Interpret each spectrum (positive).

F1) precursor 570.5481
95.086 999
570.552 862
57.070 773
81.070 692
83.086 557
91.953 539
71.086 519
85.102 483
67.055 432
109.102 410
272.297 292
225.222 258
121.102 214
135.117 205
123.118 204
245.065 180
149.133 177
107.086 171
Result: Fragments with one fitting formula: 95.086 C7H11+, 83.086 C6H11+, 81.070 C6H9+, 71.086 C5H11+, 57.070 C4H9+. Ranked ion formulas (unconfirmed): C35H72NO4+ (87% of fragment height). tR 13.7 min. Collision energy 27.5.

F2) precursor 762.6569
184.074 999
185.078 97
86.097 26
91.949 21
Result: Probably SM 38:0;O2, C43H89N2O6P, as [M+H]+. What was isolated is the M+1 isotope of that ion. Confidence 0.82. The spectrum may be mixed. tR 13.7 min. Collision energy 27.5.

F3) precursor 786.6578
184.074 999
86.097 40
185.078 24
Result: Probably SM 40:2;O2, C45H89N2O6P, as [M+H]+. What was isolated is the M+1 isotope of that ion. Confidence 0.85. The spectrum may be mixed. tR 13.8 min. Collision energy 27.5.

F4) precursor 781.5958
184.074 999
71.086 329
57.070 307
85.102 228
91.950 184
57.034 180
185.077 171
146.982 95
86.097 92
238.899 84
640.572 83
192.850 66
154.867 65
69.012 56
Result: Ion formula C45H83NO7P+; adduct and structure open. What was isolated is the M+1 isotope of that ion. Confidence 0.93. tR 13.8 min. Collision energy 27.5.

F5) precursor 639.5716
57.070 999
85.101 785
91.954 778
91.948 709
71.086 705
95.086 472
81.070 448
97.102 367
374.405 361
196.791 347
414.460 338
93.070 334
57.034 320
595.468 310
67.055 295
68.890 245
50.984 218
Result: Fragments with one fitting formula: 95.086 C7H11+, 85.101 C6H13+, 81.070 C6H9+, 71.086 C5H11+, 57.070 C4H9+. tR 13.8 min. Collision energy 27.5.

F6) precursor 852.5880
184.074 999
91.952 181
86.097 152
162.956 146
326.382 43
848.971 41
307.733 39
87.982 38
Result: Probably PC 38:2, C46H88NO8P, as [M+K]+. Another ion of the same compound would help confirm this. Confidence 0.84. tR 13.8 min. Collision energy 27.5.

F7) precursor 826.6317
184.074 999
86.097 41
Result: Tentative composition C47H89NO8P+. tR 13.8 min. Collision energy 27.5.

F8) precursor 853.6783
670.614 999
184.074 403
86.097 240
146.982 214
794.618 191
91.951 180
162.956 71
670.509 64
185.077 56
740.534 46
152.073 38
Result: Tentative composition C47H95N2NaO7P+. This spectrum alone may not be enough to confirm it. Confidence 0.63. tR 13.8 min. Collision energy 27.5.

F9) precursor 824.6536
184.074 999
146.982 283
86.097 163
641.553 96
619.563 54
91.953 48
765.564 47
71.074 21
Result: Probably PC O-40:4, C48H90NO7P, as [M+H]+. Confidence 0.88. The spectrum may be mixed. tR 13.8 min. Collision energy 27.5.

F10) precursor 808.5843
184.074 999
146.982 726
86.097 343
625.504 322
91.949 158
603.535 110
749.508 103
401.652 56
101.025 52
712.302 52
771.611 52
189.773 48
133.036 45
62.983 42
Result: Tentative composition C44H84NNaO8P+. This scan alone may not settle the call. Confidence 0.75. tR 13.8 min. Collision energy 27.5.

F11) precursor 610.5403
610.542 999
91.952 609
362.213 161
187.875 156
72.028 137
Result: Likely inorganic or metal-containing ion. Confidence 0.65. tR 13.8 min. Collision energy 27.5.

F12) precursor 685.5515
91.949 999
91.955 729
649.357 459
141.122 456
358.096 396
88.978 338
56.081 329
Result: Tentative composition C42H78KO4+. Another ion of the same compound would help confirm this. Some main peaks are unassigned, so the spectrum may be mixed. tR 13.8 min. Collision energy 27.5.

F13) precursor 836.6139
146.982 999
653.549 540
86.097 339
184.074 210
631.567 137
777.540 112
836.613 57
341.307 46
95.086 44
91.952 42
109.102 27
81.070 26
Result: Losses from the precursor: C3H9N to 777.540. C46H88NNaO8P+; most likely C46H88NO8P as [M+Na]+. No structure assigned. Confidence 0.87. tR 13.8 min. Collision energy 27.5.

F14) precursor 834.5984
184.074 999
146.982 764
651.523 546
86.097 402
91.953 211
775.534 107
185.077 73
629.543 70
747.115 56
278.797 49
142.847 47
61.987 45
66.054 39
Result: Losses from the precursor: C3H9N to 775.534. Tentative composition C46H86NNaO8P+. Confidence 0.63. tR 13.9 min. Collision energy 27.5.

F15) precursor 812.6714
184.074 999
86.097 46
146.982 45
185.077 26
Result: Probably SM 42:3;O2, C47H91N2O6P, as [M+H]+. What was isolated is the M+1 isotope of that ion. Confidence 0.77. The spectrum may be mixed. tR 13.9 min. Collision energy 27.5.

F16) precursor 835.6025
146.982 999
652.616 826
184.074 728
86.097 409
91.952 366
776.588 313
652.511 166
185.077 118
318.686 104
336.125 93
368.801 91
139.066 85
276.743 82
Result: Tentative composition C48H85NO8P+. What was isolated is the M+1 isotope of that ion. tR 13.9 min. Collision energy 27.5.

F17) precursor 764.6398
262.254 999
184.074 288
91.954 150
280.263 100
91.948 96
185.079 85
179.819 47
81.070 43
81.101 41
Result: Probably HexCer 40:2;O2, C46H87NO8, as [M+H-H2O]+. Confidence 0.76. tR 13.9 min. Collision energy 27.5.

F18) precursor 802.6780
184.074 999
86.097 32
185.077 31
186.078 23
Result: A weak lead: SM 40:2;O2, C45H89N2O6P, [M+NH4]+. Another ion of the same compound would help confirm this. Confidence 0.57. The spectrum may be mixed. tR 13.9 min. Collision energy 27.5.

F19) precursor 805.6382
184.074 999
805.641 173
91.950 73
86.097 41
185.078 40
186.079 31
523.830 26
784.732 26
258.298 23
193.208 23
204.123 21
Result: A weak lead: PC 36:1, C44H86NO8P, [M+NH4]+. Another ion of the same compound would help confirm this. Confidence 0.57. tR 13.9 min. Collision energy 27.5.

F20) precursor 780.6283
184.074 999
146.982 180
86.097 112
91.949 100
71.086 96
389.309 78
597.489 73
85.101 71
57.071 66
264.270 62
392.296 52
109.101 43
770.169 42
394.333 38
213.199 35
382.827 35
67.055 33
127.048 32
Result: Fragments with one fitting formula: 86.097 C5H12N+, 85.101 C6H13+, 71.086 C5H11+, 57.071 C4H9+. The spectrum may be mixed. tR 13.9 min. Collision energy 27.5.

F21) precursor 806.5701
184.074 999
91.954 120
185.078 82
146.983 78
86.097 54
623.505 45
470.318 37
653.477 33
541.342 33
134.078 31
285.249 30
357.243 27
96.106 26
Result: Probably PC 38:6, C46H80NO8P, as [M+H]+. This scan alone may not settle the call. Confidence 0.81. tR 13.9 min. Collision energy 27.5.

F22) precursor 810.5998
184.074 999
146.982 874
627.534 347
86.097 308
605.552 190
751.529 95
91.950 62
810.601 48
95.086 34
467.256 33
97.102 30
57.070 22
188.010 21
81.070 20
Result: C46H85NO8P+; most likely C46H84NO8P as [M+H]+. No structure assigned. This scan alone may not settle the call. Confidence 0.88. tR 14.0 min. Collision energy 27.5.

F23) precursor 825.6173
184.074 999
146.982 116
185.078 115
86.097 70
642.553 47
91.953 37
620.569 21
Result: Tentative composition C47H87NO8P+. The spectrum may be mixed. tR 14.0 min. Collision energy 27.5.

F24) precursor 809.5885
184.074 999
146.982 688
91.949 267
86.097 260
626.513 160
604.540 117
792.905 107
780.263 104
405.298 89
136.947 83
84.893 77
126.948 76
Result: Tentative composition C44H84NNaO8P+. What was isolated is the M+1 isotope of that ion. Confidence 0.66. tR 14.0 min. Collision energy 27.5.

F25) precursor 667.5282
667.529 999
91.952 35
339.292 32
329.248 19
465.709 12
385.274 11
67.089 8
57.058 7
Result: Tentative composition C41H72NaO5+. Another ion of the same compound would help confirm this. Confidence 0.87. tR 14.0 min. Collision energy 27.5.

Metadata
Source: Mus musculus
Mass spectrometer: Thermo Q Exactive Orbitrap
Run details: treatment: dimethyl fumarate; material: blood plasma; medium: linoleic acid-enriched diet; sample source: Plasma; chromatography: Reversed phase; Thermo Acclaim C30 (150 x 2.1mm,3um); diet: LA
Project: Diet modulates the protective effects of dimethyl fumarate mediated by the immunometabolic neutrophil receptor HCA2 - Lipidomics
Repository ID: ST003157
